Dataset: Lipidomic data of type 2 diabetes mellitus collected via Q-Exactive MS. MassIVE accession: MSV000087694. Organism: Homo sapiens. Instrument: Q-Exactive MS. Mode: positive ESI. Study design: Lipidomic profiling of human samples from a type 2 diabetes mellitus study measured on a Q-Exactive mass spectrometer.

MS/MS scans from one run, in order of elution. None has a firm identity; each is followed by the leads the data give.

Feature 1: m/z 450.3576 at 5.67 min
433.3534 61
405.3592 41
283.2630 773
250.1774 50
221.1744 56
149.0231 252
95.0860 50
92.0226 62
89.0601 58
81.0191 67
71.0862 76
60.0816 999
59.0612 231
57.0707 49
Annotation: Best ion formula, uncertain: C27H48NO4+.
Assigned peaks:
149.0231 C8H5O3+
95.0860 C7H11+
81.0191 CH5O4+
71.0862 C5H11+
57.0707 C4H9+

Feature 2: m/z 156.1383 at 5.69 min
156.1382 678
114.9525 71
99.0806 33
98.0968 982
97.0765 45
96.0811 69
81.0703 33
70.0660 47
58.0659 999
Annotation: [M+H]+ of C9H17NO; best candidate, uncertain: Triacetonamine, CC1(C)CC(=O)CC(C)(C)N1.
Ranked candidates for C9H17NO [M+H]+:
Triacetonamine, CC1(C)CC(=O)CC(C)(C)N1, p=0.66
other, p=0.34
Assigned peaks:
156.1382 precursor
98.0968 C6H12N+ (C3H6O lost)
96.0811 C6H10N+ (C3H8O lost)
70.0660 C4H8N+ (C5H10O lost)
58.0659 C3H8N+ (C6H10O lost)

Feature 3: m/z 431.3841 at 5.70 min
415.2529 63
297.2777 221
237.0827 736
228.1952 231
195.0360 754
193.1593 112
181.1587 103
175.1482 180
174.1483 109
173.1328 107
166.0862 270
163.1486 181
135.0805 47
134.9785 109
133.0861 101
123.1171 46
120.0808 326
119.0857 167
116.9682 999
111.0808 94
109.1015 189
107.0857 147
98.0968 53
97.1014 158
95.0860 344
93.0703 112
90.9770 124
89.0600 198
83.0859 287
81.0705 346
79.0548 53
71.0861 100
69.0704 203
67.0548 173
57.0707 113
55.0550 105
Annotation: Small ions: 173.1328 C13H17+, 163.1486 C12H19+, 133.0861 C6H13O3+, 120.0808 C8H10N+, 119.0857 C9H11+, 111.0808 C7H11O+, 109.1015 C8H13+, 107.0857 C8H11+, 98.0968 C6H12N+, 97.1014 C7H13+, 95.0860 C7H11+, 93.0703 C7H9+, 89.0600 C4H9O2+, 83.0859 C6H11+, 81.0705 C6H9+, 79.0548 C6H7+, 71.0861 C5H11+, 69.0704 C5H9+, 67.0548 C5H7+.

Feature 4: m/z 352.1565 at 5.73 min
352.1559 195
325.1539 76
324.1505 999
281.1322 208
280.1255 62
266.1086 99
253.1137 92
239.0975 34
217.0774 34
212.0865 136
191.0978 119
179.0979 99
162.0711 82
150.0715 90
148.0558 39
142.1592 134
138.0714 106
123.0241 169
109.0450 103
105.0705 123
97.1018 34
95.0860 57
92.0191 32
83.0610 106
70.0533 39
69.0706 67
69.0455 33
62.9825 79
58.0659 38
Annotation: Small ions: 142.1592 C9H20N+, 105.0705 C8H9+, 95.0860 C7H11+, 83.0610 C4H7N2+, 69.0706 C5H9+.

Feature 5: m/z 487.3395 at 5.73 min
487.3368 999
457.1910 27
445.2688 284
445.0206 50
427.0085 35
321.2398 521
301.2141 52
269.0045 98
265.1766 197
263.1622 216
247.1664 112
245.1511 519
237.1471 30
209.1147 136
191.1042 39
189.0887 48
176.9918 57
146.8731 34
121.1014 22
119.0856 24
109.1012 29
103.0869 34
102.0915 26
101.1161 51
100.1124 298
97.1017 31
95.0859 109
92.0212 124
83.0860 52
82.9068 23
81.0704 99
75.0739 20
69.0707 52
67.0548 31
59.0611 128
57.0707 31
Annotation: Small ions: 109.1012 C8H13+, 103.0869 C4H11N2O+, 100.1124 C6H14N+, 97.1017 C7H13+, 95.0859 C7H11+, 83.0860 C6H11+, 81.0704 C6H9+, 67.0548 C5H7+.

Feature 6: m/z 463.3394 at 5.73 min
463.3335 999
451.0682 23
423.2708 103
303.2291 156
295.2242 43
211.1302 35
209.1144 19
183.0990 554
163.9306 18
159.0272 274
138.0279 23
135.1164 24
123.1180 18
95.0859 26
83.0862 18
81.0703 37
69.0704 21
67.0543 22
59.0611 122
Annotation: Small ions: 81.0703 C6H9+, 59.0611 C2H7N2+.

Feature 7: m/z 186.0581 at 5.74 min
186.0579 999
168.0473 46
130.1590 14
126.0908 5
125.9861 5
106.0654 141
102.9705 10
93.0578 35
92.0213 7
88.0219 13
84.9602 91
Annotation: Best ion formula, uncertain: C8H12NO2S+. This spectrum alone may not be enough to confirm it.
Assigned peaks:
186.0579 precursor
106.0654 C7H8N+ (CH4O2S lost)
93.0578 C6H7N+•
88.0219 C3H6NS+ (C5H6O2 lost)

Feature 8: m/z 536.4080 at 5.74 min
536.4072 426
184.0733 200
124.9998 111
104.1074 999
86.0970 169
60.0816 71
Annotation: Likely the lipid LPC O-20:1 (C28H58NO6P, [M+H]+).
Assigned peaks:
536.4072 precursor
184.0733 C5H15NO4P+
124.9998 C2H6O4P+
104.1074 C5H14NO+
86.0970 C5H12N+
60.0816 C3H10N+

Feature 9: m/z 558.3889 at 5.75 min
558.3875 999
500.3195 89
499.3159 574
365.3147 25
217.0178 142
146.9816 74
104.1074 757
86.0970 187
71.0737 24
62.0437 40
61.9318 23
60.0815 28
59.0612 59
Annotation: Mass differences fit C3H9N to 499.3159. Small ions: 104.1074 C5H14NO+, 86.0970 C5H12N+.

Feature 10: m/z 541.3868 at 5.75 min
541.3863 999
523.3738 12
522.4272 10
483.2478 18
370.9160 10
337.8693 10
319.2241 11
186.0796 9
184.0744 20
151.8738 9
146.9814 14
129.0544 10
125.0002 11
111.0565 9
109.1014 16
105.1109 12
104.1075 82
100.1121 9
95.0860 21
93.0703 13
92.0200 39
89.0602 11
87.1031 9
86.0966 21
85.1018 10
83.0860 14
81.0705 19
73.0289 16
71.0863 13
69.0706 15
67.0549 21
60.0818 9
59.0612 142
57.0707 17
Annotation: Small ions: 109.1014 C8H13+, 104.1075 C5H14NO+, 100.1121 C6H14N+, 95.0860 C7H11+, 93.0703 C7H9+, 89.0602 C4H9O2+, 86.0966 C5H12N+, 85.1018 C6H13+, 83.0860 C6H11+, 81.0705 C6H9+, 73.0289 C3H5O2+, 69.0706 C5H9+, 67.0549 C5H7+.

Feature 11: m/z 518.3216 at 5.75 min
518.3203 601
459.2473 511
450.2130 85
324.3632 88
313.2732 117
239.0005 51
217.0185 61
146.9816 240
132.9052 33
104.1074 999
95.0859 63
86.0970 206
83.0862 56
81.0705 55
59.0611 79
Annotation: Tentatively the lipid LPC 16:0 (C24H50NO7P, [M+Na]+).
Assigned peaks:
518.3203 precursor
324.3632 C22H46N+ (C2H4NaO7P lost)
146.9816 C2H5NaO4P+
104.1074 C5H14NO+
95.0859 C7H11+
86.0970 C5H12N+
83.0862 C6H11+
81.0705 C6H9+

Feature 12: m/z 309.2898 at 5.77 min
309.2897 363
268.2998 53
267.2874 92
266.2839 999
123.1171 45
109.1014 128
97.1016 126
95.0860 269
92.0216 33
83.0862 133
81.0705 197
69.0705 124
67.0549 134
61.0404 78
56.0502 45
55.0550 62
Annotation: Composition C19H37N2O+; not identified further.
Assigned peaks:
309.2897 precursor
123.1171 C9H15+ (C10H22N2O lost)
109.1014 C8H13+
97.1016 C7H13+
95.0860 C7H11+
83.0862 C6H11+
81.0705 C6H9+
69.0705 C5H9+
67.0549 C5H7+
56.0502 C3H6N+
55.0550 C4H7+

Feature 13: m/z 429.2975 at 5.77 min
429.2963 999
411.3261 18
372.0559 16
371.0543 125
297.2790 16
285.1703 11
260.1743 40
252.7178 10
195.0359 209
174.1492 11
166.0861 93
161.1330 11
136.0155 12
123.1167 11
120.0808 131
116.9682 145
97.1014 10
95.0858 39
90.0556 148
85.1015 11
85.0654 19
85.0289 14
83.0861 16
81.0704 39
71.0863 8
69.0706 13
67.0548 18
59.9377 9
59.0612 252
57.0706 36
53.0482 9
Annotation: Small ions: 120.0808 C8H10N+, 95.0858 C7H11+, 90.0556 C3H8NO2+, 85.0654 C5H9O+, 85.0289 C4H5O2+, 83.0861 C6H11+, 81.0704 C6H9+, 67.0548 C5H7+.

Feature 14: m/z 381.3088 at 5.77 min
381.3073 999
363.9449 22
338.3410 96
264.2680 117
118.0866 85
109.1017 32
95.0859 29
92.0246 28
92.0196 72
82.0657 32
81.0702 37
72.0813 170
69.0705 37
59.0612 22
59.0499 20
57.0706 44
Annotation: Small ions: 118.0866 C5H12NO2+, 109.1017 C8H13+, 95.0859 C7H11+, 92.0246 C4H2N3+, 82.0657 C5H8N+, 81.0702 C6H9+, 72.0813 C4H10N+, 69.0705 C5H9+, 59.0499 C3H7O+.

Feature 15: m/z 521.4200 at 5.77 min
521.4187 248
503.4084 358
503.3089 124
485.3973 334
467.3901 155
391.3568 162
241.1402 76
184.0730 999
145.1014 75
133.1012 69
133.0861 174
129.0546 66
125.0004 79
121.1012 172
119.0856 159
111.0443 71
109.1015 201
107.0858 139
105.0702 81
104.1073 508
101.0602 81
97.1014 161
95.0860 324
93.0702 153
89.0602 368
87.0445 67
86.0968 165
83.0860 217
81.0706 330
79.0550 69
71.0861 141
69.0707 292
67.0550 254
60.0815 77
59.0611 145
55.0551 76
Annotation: Mass differences fit 3 H2O to 467.3901. Small ions: 145.1014 C11H13+, 133.1012 C10H13+, 133.0861 C6H13O3+, 129.0546 C6H9O3+, 121.1012 C9H13+, 119.0856 C9H11+, 111.0443 C6H7O2+, 109.1015 C8H13+, 107.0858 C8H11+, 105.0702 C8H9+, 104.1073 C5H14NO+, 101.0602 C5H9O2+, 97.1014 C7H13+, 95.0860 C7H11+, 93.0702 C7H9+, 89.0602 C4H9O2+, 87.0445 C4H7O2+, 86.0968 C5H12N+, 83.0860 C6H11+, 81.0706 C6H9+, 79.0550 C6H7+, 71.0861 C5H11+, 60.0815 C3H10N+.

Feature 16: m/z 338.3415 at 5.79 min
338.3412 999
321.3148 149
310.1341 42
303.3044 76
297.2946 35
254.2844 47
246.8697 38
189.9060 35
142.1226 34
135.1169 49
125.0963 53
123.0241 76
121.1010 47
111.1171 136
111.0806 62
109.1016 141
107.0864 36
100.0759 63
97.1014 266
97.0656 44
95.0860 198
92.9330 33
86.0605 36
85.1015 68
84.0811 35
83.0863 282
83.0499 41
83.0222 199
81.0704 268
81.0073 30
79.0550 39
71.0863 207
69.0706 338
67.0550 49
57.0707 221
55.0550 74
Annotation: Tentatively the lipid FA 22:1 amide (C22H43NO, [M+H]+).
Assigned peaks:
338.3412 precursor
254.2844 C17H36N+ (C5H8O lost)
142.1226 C8H16NO+ (C14H28 lost)
135.1169 C10H15+
125.0963 C8H13O+
121.1010 C9H13+
111.1171 C8H15+
111.0806 C7H11O+
109.1016 C8H13+
107.0864 C8H11+
100.0759 C5H10NO+
97.1014 C7H13+
97.0656 C6H9O+
95.0860 C7H11+
86.0605 C4H8NO+
85.1015 C6H13+
84.0811 C5H10N+
83.0863 C6H11+
83.0499 C5H7O+
81.0704 C6H9+
79.0550 C6H7+
71.0863 C5H11+
69.0706 C5H9+
67.0550 C5H7+
57.0707 C4H9+
55.0550 C4H7+
